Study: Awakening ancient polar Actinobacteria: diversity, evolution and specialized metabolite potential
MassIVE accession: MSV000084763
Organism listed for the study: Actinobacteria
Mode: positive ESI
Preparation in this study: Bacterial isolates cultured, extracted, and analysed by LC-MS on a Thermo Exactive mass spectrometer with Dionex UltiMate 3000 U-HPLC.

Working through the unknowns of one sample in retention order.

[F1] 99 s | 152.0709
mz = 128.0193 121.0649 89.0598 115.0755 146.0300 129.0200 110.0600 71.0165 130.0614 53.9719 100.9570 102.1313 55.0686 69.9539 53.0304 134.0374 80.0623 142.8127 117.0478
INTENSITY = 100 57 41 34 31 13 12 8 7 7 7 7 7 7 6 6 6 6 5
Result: C8H10NO2+; most likely C8H9NO2 as [M+H]+. No structure assigned. Some main peaks are unassigned, so the spectrum may be mixed.

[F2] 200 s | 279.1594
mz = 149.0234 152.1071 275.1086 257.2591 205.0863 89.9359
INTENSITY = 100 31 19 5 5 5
label = [C8H5O3+] - - - [C12H13O3+ loss of C4H10O] -
Result: [M+H]+ of C16H22O4; a weak lead is Dibutyl phthalate, CCCCOC(=O)c1ccccc1C(=O)OCCCC or something close to it. Class: Benzene and substituted derivatives. Estimated probability 0.60.
Structure candidates for C16H22O4 [M+H]+, most likely first: Dibutyl phthalate, CCCCOC(=O)c1ccccc1C(=O)OCCCC: 29%; Butyl isobutyl phthalate, CCCCOC(=O)c1ccccc1C(=O)OCC(C)C: 4%; other: 67%

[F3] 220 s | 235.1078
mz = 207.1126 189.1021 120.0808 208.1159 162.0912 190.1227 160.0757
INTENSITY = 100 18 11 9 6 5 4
label = [C11H15N2O2+ loss of CO] [C11H13N2O+ loss of CH2O2] [C8H10N+] - [C10H12NO+ loss of C2H3NO2] - [C10H10NO+ loss of C2H5NO2]
Result: Tentative composition C12H15N2O3+. Estimated probability 0.90.

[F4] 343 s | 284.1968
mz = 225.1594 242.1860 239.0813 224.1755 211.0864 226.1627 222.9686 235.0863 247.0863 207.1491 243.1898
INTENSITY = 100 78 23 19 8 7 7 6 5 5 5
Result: Neutral losses: C2H2O to 242.1860, C2H4O2 to 224.1755.

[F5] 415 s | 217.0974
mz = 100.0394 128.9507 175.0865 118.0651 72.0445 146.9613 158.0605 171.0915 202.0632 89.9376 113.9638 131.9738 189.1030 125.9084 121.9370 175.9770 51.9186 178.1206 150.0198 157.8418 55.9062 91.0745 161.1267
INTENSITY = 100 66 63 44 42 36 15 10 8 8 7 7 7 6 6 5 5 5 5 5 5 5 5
label = [C4H6NO2+] - [C10H11N2O+ loss of C2H2O] [C8H8N+ loss of C4H5NO2] [C3H6NO+] - [C10H8NO+ loss of C2H5NO] [C11H11N2+ loss of CH2O2] - - - - [C11H13N2O+ loss of CO] - - - - - - - - - -
Result: Tentative composition C12H13N2O2+. Estimated probability 0.79.
Structure candidates for C12H12N2O2 [M+H]+, most likely first: N-Acetyl-beta-oxotryptamine, CC(=O)NCC(=O)c1c[nH]c2ccccc12: 34%; other: 66%

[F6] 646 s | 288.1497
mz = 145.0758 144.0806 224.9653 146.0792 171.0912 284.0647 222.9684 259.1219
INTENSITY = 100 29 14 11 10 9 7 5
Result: By mass alone: 144.0806 C10H10N+.

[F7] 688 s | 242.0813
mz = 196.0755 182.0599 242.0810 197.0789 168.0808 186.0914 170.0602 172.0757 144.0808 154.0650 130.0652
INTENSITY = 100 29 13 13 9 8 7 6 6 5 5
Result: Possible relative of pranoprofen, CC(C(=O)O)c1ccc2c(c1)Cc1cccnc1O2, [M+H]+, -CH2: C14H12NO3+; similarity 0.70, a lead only. Formula candidates: C14H12NO3+, score 0.74. The first would be C14H11NO3 as [M+H]+. Assuming C14H12NO3+: main product ions: 196.0755 C13H10NO+, 186.0914 C12H12NO+, 182.0599 C12H8NO+, 172.0757 C11H10NO+, 170.0602 C11H8NO+, 168.0808 C12H10N+, 154.0650 C11H8N+, 144.0808 C10H10N+, 130.0652 C9H8N+. Neutral losses: CH2O2 to 196.0755, C2H4O2 to 182.0599.

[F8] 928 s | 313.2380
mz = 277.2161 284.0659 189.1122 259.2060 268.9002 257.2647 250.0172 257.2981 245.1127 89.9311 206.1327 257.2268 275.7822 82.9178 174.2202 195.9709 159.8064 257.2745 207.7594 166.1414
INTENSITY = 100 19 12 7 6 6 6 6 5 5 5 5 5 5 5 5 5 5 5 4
label = [C18H29O2+ loss of 2 H2O] - [C9H17O4+] [C18H27O+ loss of 3 H2O] - - - - - - - - - - - - - - - -
Result: C18H33O4+; most likely C18H32O4 as [M+H]+. No structure assigned. Estimated probability 0.80.

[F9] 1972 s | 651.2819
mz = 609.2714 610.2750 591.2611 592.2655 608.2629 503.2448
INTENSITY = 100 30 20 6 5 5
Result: Formula candidates: C34H44NaO11+, score 0.12. Neutral losses: C2H2O to 609.2714, C2H4O2 to 591.2611.

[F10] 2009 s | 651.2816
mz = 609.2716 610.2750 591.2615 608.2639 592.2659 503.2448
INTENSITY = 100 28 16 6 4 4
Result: Formula candidates: C34H44NaO11+, score 0.16. Neutral losses: C2H2O to 609.2716.

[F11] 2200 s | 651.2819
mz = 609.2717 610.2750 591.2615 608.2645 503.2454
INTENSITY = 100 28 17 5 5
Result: Formula candidates: C34H44NaO11+, score 0.11. Neutral losses: C2H2O to 609.2717, C2H4O2 to 591.2615.

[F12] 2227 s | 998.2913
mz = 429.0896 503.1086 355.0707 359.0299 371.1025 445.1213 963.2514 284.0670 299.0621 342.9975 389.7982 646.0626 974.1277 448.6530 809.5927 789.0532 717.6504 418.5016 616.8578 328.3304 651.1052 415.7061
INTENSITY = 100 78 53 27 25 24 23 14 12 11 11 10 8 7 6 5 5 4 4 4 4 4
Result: Reads as siloxane background ion. Estimated probability 0.95.

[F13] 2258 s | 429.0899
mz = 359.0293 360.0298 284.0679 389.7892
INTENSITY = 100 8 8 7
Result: Reads as siloxane background ion. Estimated probability 0.95.

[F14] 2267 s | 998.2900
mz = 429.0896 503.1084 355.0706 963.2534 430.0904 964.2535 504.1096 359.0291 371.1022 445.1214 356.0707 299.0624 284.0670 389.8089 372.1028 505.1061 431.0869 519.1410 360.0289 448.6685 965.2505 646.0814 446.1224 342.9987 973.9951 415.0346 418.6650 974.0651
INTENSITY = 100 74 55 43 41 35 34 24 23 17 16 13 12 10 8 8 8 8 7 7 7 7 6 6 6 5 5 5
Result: Reads as siloxane background ion. A better scan would help confirm this. Estimated probability 0.93.

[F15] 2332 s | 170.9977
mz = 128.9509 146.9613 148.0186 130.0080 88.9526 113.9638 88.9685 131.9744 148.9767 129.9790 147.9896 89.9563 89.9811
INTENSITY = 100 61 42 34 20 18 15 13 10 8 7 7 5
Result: Reads as inorganic or metal-containing ion. Estimated probability 0.80.

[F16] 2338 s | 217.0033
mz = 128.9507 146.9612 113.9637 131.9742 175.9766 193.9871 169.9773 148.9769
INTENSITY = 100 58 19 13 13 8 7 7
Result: Reads as inorganic or metal-containing ion. Estimated probability 0.80.

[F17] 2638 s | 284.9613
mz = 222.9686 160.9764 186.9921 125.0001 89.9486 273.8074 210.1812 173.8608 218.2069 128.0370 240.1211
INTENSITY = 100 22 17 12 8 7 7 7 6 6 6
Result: Tentatively Tris(2-chloroethyl) phosphate, O=P(OCCCl)(OCCCl)OCCCl (C6H12Cl3O4P, [M+H]+). Estimated probability 0.67.
Structure candidates for C6H12Cl3O4P [M+H]+, most likely first: Tris(2-chloroethyl) phosphate, O=P(OCCCl)(OCCCl)OCCCl: 67%; other: 33%

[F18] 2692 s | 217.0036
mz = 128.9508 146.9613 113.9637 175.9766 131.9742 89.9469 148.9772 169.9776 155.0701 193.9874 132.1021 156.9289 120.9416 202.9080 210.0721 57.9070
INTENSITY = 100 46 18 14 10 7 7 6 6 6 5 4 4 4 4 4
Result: Reads as inorganic or metal-containing ion. Estimated probability 0.80.
